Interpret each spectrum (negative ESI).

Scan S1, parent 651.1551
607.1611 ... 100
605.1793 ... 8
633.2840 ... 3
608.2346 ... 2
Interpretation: Ion formula C29H31O17-; adduct and structure open. Another ion of the same compound would help confirm this. Retention time: 2859 s. CE 35.

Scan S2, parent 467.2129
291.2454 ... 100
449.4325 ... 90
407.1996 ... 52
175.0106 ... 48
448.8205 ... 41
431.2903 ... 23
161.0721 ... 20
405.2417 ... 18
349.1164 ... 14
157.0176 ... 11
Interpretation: Tentative composition C20H35O12-. A better scan would help confirm this. Some main peaks are unassigned, so the spectrum may be mixed. Retention time: 2851 s. CE 35.

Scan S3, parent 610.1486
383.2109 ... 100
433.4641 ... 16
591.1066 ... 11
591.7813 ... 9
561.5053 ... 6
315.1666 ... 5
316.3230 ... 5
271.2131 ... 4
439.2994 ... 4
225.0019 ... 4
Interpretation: Ion formula C27H29O16-; adduct and structure open. What was isolated is the M+1 isotope of that ion. Retention time: 2711 s. CE 35.

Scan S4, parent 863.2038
431.1792 ... 100 C34H23-
269.1382 ... 4
Interpretation: Tentative composition C42H39O20-. (p = 0.69). Retention time: 2843 s. CE 35.

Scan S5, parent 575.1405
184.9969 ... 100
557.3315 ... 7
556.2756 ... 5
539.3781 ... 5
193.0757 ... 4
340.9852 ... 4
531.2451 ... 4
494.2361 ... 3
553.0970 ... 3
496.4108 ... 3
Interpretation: Tentative composition C27H27O14-. A better scan would help confirm this. Some main peaks are unassigned, so the spectrum may be mixed. Retention time: 2705 s. CE 35.

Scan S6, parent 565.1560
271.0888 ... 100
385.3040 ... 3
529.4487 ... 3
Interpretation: Tentative composition C26H29O14-. A better scan would help confirm this. Some main peaks are unassigned, so the spectrum may be mixed. Retention time: 2685 s. CE 35.

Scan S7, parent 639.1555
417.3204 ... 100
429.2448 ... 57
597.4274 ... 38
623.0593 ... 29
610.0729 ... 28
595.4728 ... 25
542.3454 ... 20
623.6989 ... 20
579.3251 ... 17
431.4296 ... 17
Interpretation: Tentative composition C28H31O17-. Some main peaks are unassigned, so the spectrum may be mixed. Retention time: 2774 s. CE 35.

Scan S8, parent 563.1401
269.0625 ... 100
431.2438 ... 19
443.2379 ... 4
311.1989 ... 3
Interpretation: Ion formula C26H27O14-; adduct and structure open. A better scan would help confirm this. Retention time: 2781 s. CE 35.

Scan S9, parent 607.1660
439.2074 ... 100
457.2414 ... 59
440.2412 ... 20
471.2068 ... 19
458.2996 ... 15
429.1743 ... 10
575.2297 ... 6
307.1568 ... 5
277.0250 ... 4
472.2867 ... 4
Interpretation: Tentative composition C28H31O15-. A better scan would help confirm this. Some main peaks are unassigned, so the spectrum may be mixed. Retention time: 2684 s. CE 35.

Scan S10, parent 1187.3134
1007.2939 ... 100 C53H51O20-
593.1705 ... 44
Interpretation: Tentatively 3'-Methoxyapiin, COc1cc(-c2cc(=O)c3c(O)cc(OC4OC(CO)C(O)C(O)C4OC4OCC(O)(CO)C4O)cc3o2)ccc1O or a related isomer (C27H30O15, [2M-H]-). Another ion of the same compound would help confirm this. (p = 0.67). Retention time: 2798 s. CE 35.

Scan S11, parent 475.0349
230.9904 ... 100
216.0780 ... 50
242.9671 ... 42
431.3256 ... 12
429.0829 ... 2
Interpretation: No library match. Ranked ion formulas (unconfirmed): C11H16N4O15P- (score 0.29, explains 82%). Retention time: 2665 s. CE 35.

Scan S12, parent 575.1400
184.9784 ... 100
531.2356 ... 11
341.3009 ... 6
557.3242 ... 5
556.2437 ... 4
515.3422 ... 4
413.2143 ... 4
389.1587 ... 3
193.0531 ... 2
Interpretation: Tentative composition C27H27O14-. A better scan would help confirm this. Some main peaks are unassigned, so the spectrum may be mixed. Retention time: 2679 s. CE 35.

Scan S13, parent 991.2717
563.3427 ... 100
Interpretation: Tentative composition C45H51O25-. A better scan would help confirm this. Retention time: 2744 s. CE 35.

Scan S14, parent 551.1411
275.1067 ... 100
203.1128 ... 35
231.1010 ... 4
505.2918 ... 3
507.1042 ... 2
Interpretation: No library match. Ranked ion formulas (unconfirmed): C17H33N2O14P2- (score 0.22, explains 69%). Retention time: 2640 s. CE 35.

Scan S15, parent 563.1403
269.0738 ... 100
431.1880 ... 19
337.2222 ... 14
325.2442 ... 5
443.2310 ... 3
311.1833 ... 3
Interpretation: Tentative composition C26H27O14-. Another ion of the same compound would help confirm this. Some main peaks are unassigned, so the spectrum may be mixed. The spectrum may be mixed. Retention time: 2808 s. CE 35.

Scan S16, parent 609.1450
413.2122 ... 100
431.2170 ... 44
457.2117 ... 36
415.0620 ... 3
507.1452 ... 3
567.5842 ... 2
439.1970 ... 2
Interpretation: Tentative composition C27H29O16-. A better scan would help confirm this. Some main peaks are unassigned, so the spectrum may be mixed. Retention time: 2760 s. CE 35.

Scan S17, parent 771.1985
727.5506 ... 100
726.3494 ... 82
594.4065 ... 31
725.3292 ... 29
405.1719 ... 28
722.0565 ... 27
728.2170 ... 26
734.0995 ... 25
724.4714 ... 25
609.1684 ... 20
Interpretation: Tentative composition C33H39O21-. Some main peaks are unassigned, so the spectrum may be mixed. Retention time: 2650 s. CE 35.

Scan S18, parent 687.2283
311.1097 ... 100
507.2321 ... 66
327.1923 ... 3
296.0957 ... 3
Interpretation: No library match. Ranked ion formulas (unconfirmed): C28H40N4O14P- (score 0.11, explains 100%). Retention time: 2797 s. CE 35.

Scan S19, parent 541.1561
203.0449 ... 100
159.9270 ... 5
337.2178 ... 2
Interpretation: Ion formula C24H29O14-; adduct and structure open. A better scan would help confirm this. Some main peaks are unassigned, so the spectrum may be mixed. Retention time: 2817 s. CE 35.

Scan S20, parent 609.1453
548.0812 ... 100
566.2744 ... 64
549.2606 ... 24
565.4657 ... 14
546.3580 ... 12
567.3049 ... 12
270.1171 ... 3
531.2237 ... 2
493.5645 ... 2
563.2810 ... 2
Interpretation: Tentative composition C27H29O16-. Some main peaks are unassigned, so the spectrum may be mixed. Retention time: 2832 s. CE 35.

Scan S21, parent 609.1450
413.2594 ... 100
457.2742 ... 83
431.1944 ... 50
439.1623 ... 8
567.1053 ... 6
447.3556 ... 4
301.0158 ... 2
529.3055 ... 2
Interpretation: Ion formula C27H29O16-; adduct and structure open. A better scan would help confirm this. Some main peaks are unassigned, so the spectrum may be mixed. Retention time: 2784 s. CE 35.

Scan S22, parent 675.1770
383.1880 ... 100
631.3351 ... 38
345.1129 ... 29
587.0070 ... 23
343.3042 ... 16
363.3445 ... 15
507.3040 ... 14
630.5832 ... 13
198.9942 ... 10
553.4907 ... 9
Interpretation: Tentative composition C28H35O19-. Some main peaks are unassigned, so the spectrum may be mixed. Retention time: 2649 s. CE 35.

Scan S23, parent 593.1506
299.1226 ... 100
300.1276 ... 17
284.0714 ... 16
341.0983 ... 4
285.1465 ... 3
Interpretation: Tentative composition C27H29O15-. A better scan would help confirm this. Some main peaks are unassigned, so the spectrum may be mixed. Retention time: 2793 s. CE 35.

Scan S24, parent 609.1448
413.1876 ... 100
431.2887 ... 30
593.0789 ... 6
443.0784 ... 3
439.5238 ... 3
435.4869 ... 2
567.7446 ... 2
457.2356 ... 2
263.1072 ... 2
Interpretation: Tentative composition C27H29O16-. A better scan would help confirm this. Some main peaks are unassigned, so the spectrum may be mixed. Retention time: 2740 s. CE 35.

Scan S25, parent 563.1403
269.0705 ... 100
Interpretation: Ion formula C26H27O14-; adduct and structure open. A better scan would help confirm this. Some main peaks are unassigned, so the spectrum may be mixed. Retention time: 2709 s. CE 35.

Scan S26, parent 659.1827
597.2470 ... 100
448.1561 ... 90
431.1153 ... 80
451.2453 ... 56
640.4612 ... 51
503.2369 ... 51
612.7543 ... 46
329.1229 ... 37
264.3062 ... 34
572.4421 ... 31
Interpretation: Tentative composition C28H35O18-. A better scan would help confirm this. Some main peaks are unassigned, so the spectrum may be mixed. Retention time: 2705 s. CE 35.

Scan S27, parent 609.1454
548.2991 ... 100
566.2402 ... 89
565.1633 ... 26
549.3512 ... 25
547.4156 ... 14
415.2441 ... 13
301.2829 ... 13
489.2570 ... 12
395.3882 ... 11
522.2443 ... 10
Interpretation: Tentative composition C27H29O16-. Some main peaks are unassigned, so the spectrum may be mixed. Retention time: 2807 s. CE 35.

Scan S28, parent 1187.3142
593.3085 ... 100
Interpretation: Tentative composition C54H59O30-. Another ion of the same compound would help confirm this. Some main peaks are unassigned, so the spectrum may be mixed. Retention time: 2800 s. CE 35.

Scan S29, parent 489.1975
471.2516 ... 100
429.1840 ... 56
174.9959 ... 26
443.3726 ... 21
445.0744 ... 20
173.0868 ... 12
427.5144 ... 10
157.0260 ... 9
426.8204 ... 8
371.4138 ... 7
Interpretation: Tentative composition C22H33O12-. A better scan would help confirm this. Some main peaks are unassigned, so the spectrum may be mixed. Retention time: 2782 s. CE 35.

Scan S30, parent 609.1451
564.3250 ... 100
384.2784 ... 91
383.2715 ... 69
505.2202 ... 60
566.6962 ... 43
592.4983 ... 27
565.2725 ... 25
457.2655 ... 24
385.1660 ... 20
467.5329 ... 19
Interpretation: Tentative composition C27H29O16-. Some main peaks are unassigned, so the spectrum may be mixed. Retention time: 2718 s. CE 35.

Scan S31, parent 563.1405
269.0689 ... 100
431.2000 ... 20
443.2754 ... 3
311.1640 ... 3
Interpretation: Ion formula C26H27O14-; adduct and structure open. A better scan would help confirm this. Retention time: 2831 s. CE 35.

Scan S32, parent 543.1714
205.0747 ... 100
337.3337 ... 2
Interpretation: Tentative composition C24H31O14-. Another ion of the same compound would help confirm this. Some main peaks are unassigned, so the spectrum may be mixed. Retention time: 2650 s. CE 35.

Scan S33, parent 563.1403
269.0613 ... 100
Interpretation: Ion formula C26H27O14-; adduct and structure open. A better scan would help confirm this. (p = 0.98). Retention time: 2707 s. CE 35.
Ranked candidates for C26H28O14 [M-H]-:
  Apiin, O=c1cc(-c2ccc(O)cc2)oc2cc(OC3OC(CO)C(O)C(O)C3OC3OCC(O)(CO)C3O)cc(O)c12: 0.23
  O=c1cc(-c2ccc(O)cc2)oc2cc(OC3OC(CO)C(OC4OCC(O)(CO)C4O)C(O)C3O)cc(O)c12: 0.06
  lucidin 3-O-beta-primveroside, O=C1c2ccccc2C(=O)c2c1cc(OC1OC(COC3OCC(O)C(O)C3O)C(O)C(O)C1O)c(CO)c2O: 0.06
  O=c1cc(-c2ccc(OC3OC(CO)C(OC4OC(CO)C(O)C4O)C(O)C3O)cc2)oc2cc(O)cc(O)c12: 0.05
  O=c1cc(-c2ccc(O)cc2)oc2cc(OC3OC(CO)C(O)C(O)C3OC3OCC(O)C(O)C3O)cc(O)c12: 0.04
  other: 0.56

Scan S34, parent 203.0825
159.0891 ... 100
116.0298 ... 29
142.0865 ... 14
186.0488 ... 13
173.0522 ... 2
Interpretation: Tentative composition C11H11N2O2-. A better scan would help confirm this. Retention time: 2649 s. CE 35.

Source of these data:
Listed for the study as a whole: Petroselinum crispum, blank sample
Mass spectrometer: LTQ-FT (Thermo Fisher Scientific)
Sample metadata: tissue: root; cultivar: Paramount; organism: Petroselinum crispum; treatment: cultivation shelf grown, 34S labeled
Title: LC-MS analysis of parsley
